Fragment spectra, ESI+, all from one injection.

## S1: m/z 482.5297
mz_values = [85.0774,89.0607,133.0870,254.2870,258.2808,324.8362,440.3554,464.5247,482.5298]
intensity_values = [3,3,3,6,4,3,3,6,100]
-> Tentative composition C32H68NO+. A better scan would help confirm this. RT 7.4 min.

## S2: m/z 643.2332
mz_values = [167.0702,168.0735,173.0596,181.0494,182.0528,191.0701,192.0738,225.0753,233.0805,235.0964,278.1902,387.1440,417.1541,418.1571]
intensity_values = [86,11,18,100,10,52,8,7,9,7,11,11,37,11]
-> Candidate ion formulas, none certain: C28H39N2O15+ 0.11. RT 3.8 min.

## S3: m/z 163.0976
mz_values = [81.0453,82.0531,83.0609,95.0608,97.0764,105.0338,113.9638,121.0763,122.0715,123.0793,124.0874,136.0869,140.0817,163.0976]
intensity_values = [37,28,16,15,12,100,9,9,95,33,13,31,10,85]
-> Ion formula C8H11N4+; adduct and structure open. RT 5.9 min.
Peak assignments: 163.0976 C8H11N4+ precursor; 136.0869 C7H10N3+; 124.0874 C6H10N3+; 122.0715 C6H8N3+; 121.0763 C7H9N2+; 97.0764 C5H9N2+; 95.0608 C5H7N2+; 83.0609 C4H7N2+; 81.0453 C4H5N2+

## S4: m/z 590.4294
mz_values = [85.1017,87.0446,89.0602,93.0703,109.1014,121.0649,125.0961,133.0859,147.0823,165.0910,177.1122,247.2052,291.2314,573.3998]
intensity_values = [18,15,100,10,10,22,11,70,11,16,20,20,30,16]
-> Fragments with one fitting formula: 121.0649 C8H9O+, 109.1014 C8H13+, 93.0703 C7H9+, 89.0602 C4H9O2+, 87.0446 C4H7O2+, 85.1017 C6H13+. Possible markers: 89.0602 (polyethylene glycol unit). RT 5.4 min.

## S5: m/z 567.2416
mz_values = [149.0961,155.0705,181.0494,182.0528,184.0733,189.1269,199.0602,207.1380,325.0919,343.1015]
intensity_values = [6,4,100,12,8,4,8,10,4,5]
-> Tentative composition C28H39O12+. RT 3.0 min.
Peak assignments: 343.1015 C15H19O9+; 325.0919 C15H17O8+; 207.1380 C13H19O2+; 199.0602 C9H11O5+; 189.1269 C13H17O+; 181.0494 C9H9O4+; 155.0705 C8H11O3+

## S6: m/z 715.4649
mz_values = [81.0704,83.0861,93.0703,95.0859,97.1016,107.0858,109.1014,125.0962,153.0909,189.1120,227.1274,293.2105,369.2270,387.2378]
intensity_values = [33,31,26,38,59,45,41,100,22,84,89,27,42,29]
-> Fragments with one fitting formula: 109.1014 C8H13+, 107.0858 C8H11+, 97.1016 C7H13+, 95.0859 C7H11+, 93.0703 C7H9+, 83.0861 C6H11+, 81.0704 C6H9+. RT 5.2 min.

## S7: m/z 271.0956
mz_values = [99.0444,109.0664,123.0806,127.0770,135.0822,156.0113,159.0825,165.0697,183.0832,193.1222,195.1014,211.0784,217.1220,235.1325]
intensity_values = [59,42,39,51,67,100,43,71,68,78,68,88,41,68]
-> Fragments with one fitting formula: 99.0444 C5H7O2+. RT 2.3 min.

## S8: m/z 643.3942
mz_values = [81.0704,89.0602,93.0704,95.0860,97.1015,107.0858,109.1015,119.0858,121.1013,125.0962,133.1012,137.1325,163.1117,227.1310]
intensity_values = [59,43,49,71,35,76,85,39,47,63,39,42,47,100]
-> Fragments with one fitting formula: 163.1117 C11H15O+, 137.1325 C10H17+, 119.0858 C9H11+, 109.1015 C8H13+, 107.0858 C8H11+, 97.1015 C7H13+, 95.0860 C7H11+, 93.0704 C7H9+, 89.0602 C4H9O2+, 81.0704 C6H9+. Possible markers: 89.0602 (polyethylene glycol unit). Candidate ion formulas, none certain: C36H55N2O8+ 0.32. RT 5.2 min.

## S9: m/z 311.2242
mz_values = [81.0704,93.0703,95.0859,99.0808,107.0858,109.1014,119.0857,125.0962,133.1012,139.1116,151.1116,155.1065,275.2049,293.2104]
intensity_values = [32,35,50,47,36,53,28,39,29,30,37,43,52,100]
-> Fragments with one fitting formula: 119.0857 C9H11+, 109.1014 C8H13+, 107.0858 C8H11+, 99.0808 C6H11O+, 95.0859 C7H11+, 93.0703 C7H9+, 81.0704 C6H9+. RT 4.2 min.

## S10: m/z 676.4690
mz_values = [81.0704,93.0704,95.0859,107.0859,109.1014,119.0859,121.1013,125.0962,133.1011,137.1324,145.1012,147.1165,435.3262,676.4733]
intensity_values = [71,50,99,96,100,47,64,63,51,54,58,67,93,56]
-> Fragments with one fitting formula: 147.1165 C11H15+, 145.1012 C11H13+, 137.1324 C10H17+, 119.0859 C9H11+, 109.1014 C8H13+, 107.0859 C8H11+, 95.0859 C7H11+, 93.0704 C7H9+, 81.0704 C6H9+. Candidate ion formulas, none certain: C39H67NO6P+ 0.48. RT 5.6 min.

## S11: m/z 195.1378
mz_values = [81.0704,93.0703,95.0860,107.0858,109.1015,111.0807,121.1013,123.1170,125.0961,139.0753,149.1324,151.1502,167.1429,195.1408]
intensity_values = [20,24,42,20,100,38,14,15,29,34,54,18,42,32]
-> C12H19O2+; most likely C12H18O2 as [M+H]+. No structure assigned. RT 4.7 min.
Peak assignments: 167.1429 C11H19O+; 149.1324 C11H17+; 139.0753 C8H11O2+; 123.1170 C9H15+; 111.0807 C7H11O+; 109.1015 C8H13+; 107.0858 C8H11+; 95.0860 C7H11+; 93.0703 C7H9+; 81.0704 C6H9+

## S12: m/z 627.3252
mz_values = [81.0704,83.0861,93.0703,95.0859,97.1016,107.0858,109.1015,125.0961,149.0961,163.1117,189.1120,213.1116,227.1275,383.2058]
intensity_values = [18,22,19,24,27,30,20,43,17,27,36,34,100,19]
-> Fragments with one fitting formula: 163.1117 C11H15O+, 109.1015 C8H13+, 107.0858 C8H11+, 97.1016 C7H13+, 95.0859 C7H11+, 93.0703 C7H9+, 83.0861 C6H11+, 81.0704 C6H9+. RT 5.0 min.

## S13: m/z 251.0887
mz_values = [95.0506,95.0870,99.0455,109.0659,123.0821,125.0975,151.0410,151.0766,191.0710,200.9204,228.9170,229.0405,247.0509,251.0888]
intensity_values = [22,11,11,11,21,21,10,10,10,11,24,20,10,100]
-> Ion formula C11H16NaO5+; adduct and structure open. Another ion of the same compound would help confirm this. RT 1.2 min.

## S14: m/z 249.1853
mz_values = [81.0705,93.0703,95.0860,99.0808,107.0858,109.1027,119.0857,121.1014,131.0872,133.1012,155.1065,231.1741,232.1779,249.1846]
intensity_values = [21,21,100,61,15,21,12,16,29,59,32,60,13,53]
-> C16H25O2+; most likely C16H24O2 as [M+H]+. No structure assigned. RT 5.4 min.
Peak assignments: 249.1846 C16H25O2+ precursor; 231.1741 C16H23O+; 155.1065 C9H15O2+; 119.0857 C9H11+; 107.0858 C8H11+; 99.0808 C6H11O+; 95.0860 C7H11+; 93.0703 C7H9+; 81.0705 C6H9+

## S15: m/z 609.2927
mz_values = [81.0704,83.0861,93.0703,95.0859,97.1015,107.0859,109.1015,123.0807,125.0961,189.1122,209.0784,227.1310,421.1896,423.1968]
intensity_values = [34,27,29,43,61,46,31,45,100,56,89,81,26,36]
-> Fragments with one fitting formula: 109.1015 C8H13+, 107.0859 C8H11+, 97.1015 C7H13+, 95.0859 C7H11+, 93.0703 C7H9+, 83.0861 C6H11+, 81.0704 C6H9+. RT 4.6 min.

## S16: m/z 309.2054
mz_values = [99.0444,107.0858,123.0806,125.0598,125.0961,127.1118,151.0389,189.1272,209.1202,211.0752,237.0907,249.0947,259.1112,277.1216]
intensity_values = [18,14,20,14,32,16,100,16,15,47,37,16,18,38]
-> Tentative composition C18H29O4+. RT 2.5 min.
Peak assignments: 189.1272 C13H17O+; 151.0389 C8H7O3+; 127.1118 C8H15O+; 125.0598 C7H9O2+; 107.0858 C8H11+; 99.0444 C5H7O2+

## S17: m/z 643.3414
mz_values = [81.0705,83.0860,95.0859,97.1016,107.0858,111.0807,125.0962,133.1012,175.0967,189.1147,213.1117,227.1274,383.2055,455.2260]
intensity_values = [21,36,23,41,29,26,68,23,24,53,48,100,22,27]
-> Fragments with one fitting formula: 111.0807 C7H11O+, 107.0858 C8H11+, 97.1016 C7H13+, 95.0859 C7H11+, 83.0860 C6H11+. RT 4.9 min.

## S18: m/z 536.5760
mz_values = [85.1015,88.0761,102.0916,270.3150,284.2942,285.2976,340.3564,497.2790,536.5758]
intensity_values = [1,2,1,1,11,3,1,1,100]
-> [M+H]+ of C36H73NO; a weak lead is N-octadecyloctadecanamide, CCCCCCCCCCCCCCCCCCNC(=O)CCCCCCCCCCCCCCCCC or something close to it. Class: Fatty Acyls. RT 6.5 min.
Peak assignments: 536.5758 C36H74NO+ precursor; 340.3564 C22H46NO+; 284.2942 C18H38NO+; 270.3150 C18H40N+; 102.0916 C5H12NO+; 88.0761 C4H10NO+; 85.1015 C6H13+
Ranked candidates for C36H73NO [M+H]+: N-octadecyloctadecanamide, CCCCCCCCCCCCCCCCCCNC(=O)CCCCCCCCCCCCCCCCC: 0.51; CCCCCCCCCCCCCCCCCCNC(=O)CCCCCCCCCCCCCCC(C)C (in silico): 0.03; other: 0.46

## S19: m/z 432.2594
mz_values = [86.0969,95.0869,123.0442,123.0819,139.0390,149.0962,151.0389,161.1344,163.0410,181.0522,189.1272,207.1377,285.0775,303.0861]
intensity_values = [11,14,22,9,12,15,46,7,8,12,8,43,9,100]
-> Fragments with one fitting formula: 139.0390 C7H7O3+, 123.0442 C7H7O2+, 86.0969 C5H12N+. RT 2.1 min.

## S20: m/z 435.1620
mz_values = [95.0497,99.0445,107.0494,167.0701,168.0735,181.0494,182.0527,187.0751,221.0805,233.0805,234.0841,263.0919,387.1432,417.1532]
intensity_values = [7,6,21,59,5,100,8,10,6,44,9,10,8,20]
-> Fragments with one fitting formula: 107.0494 C7H7O+, 99.0445 C5H7O2+. RT 3.0 min.

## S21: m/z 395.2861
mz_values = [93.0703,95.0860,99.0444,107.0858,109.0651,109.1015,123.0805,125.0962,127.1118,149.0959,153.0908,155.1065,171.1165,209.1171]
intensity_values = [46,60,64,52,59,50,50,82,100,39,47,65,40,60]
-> Fragments with one fitting formula: 171.1165 C13H15+, 155.1065 C9H15O2+, 127.1118 C8H15O+, 109.1015 C8H13+, 109.0651 C7H9O+, 107.0858 C8H11+, 99.0444 C5H7O2+, 95.0860 C7H11+, 93.0703 C7H9+. RT 3.7 min.

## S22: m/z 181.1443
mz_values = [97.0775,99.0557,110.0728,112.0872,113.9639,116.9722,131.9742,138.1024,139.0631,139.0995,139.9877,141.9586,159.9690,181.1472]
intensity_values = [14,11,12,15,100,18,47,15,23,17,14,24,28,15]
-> Tentative composition C9H17N4+. The call may need more than this one scan. Much of the strong signal is not assigned to this ion. RT 6.5 min.

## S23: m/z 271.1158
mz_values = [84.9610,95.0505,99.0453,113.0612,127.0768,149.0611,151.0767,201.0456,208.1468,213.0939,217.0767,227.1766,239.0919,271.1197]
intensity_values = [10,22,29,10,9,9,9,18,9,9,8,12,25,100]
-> No annotation. RT 0.9 min.

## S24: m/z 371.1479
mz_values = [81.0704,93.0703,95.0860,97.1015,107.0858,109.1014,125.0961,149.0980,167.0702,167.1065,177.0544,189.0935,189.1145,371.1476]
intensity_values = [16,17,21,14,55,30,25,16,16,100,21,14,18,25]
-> Candidate ion formulas, none certain: C21H23O6+ 0.62. Under C21H23O6+: fragment formulas: 177.0544 C10H9O3+, 167.1065 C10H15O2+, 167.0702 C9H11O3+, 109.1014 C8H13+, 107.0858 C8H11+, 97.1015 C7H13+, 95.0860 C7H11+, 93.0703 C7H9+, 81.0704 C6H9+. RT 4.4 min.

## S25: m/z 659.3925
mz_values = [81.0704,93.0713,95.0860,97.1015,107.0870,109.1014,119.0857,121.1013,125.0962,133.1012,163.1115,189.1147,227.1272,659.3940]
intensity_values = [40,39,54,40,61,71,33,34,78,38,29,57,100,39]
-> Fragments with one fitting formula: 163.1115 C11H15O+, 119.0857 C9H11+, 109.1014 C8H13+, 97.1015 C7H13+, 95.0860 C7H11+, 81.0704 C6H9+. RT 5.1 min.

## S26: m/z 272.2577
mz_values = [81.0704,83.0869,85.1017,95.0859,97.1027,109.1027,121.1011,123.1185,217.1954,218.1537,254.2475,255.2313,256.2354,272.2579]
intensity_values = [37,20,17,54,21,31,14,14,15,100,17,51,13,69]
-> Tentative composition C16H34NO2+. A better scan would help confirm this. RT 5.3 min.

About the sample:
Species named by the depositors: Bike
Acquired on: Q Exactive
Study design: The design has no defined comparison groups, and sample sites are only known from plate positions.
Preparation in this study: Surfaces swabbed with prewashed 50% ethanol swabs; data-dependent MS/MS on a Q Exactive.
Material: swab of bike, helmet or lock surface
Setting: bike and helmet surfaces
Extract: 50% ethanol swab
Data set: Wide MS Course Human Habitat Group 1
